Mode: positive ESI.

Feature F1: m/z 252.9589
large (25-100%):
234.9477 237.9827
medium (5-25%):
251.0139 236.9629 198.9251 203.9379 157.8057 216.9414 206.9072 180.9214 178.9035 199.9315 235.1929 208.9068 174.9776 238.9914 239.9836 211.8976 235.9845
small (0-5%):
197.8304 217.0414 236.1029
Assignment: Likely inorganic or metal-containing ion. (p = 0.65). Retention 12.7 min.

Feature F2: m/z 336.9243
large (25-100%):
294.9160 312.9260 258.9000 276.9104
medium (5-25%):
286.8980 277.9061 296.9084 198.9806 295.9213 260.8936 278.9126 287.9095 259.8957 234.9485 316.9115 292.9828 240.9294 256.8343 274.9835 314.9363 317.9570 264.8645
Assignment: Likely inorganic or metal-containing ion. (p = 0.65). Retention 12.6 min.

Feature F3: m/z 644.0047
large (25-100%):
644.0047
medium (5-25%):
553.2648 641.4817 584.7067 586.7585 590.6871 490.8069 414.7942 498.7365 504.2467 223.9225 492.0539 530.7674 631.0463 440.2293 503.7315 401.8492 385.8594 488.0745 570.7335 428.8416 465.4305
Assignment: Likely inorganic or metal-containing ion. (p = 0.65). Retention 12.7 min.

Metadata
Sample origin: Cyanobacteria
Mass spectrometer: microTOF LC
Preparation in this study: Crude extracts and 75% and 100% MeOH fractions after C8 chromatography; analysed by LC-MS on a microTOF LC instrument.
Sample: method: microTOF LC; material: culture extract; setting: freshwater
Title: Freshwater Cyanobacteria Crudes and Fractions University of Hawaii at Manoa
Accession: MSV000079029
